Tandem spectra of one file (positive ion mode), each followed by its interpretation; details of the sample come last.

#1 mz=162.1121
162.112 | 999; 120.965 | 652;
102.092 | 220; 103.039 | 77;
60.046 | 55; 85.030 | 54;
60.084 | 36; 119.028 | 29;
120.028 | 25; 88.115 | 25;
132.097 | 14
Ion formula C7H16NO3+; adduct and structure open. RT 23 s.

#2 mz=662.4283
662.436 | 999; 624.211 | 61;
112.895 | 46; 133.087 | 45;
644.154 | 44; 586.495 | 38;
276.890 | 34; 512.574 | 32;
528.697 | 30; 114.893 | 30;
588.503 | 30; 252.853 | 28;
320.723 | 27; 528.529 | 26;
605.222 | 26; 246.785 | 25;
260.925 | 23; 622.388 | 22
Low-mass fragments fit 133.087 C6H13O3+. RT 22 s.

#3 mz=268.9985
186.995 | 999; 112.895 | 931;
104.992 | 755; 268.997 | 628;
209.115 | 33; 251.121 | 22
Likely salt cluster ion: C6H9O6Na4+. RT 23 s.

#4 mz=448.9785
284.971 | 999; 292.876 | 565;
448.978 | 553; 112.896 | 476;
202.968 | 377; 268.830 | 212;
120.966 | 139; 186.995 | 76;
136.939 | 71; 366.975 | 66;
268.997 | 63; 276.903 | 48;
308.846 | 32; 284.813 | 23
Reads as inorganic or metal-containing ion. RT 23 s.

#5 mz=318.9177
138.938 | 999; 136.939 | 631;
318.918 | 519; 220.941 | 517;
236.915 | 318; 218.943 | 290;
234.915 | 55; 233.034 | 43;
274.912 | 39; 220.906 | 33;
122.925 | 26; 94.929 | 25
Reads as inorganic or metal-containing ion. RT 25 s.

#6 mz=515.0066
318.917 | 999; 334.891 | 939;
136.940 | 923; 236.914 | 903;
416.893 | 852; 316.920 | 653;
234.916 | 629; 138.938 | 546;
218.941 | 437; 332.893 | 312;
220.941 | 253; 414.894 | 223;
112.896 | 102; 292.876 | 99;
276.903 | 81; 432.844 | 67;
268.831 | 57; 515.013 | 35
Reads as inorganic or metal-containing ion. RT 24 s.

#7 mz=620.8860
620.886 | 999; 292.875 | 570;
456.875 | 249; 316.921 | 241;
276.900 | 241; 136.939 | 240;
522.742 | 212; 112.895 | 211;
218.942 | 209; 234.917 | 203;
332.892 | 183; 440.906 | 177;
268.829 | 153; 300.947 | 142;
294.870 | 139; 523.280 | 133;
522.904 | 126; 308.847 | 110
Reads as inorganic or metal-containing ion. RT 25 s.

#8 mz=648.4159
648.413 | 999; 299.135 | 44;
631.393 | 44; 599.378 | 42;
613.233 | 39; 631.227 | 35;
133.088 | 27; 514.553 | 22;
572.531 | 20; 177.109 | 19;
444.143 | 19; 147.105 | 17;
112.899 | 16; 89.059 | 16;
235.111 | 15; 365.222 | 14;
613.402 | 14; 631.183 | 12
Neutral losses: NH3 to 631.393. Low-mass fragments fit 89.059 C4H9O2+. RT 22 s.

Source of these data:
Species: Homo sapiens
Sample metadata: material: serum; method: positive mode QTOF; clinical group: fatty liver disease (NAFLD); time: baseline; treatment: subcutaneous leptin
Title: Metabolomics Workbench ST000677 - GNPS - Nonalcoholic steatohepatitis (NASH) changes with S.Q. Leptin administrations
Keywords: Metabolomics Workbench, ST000677, MS analysis
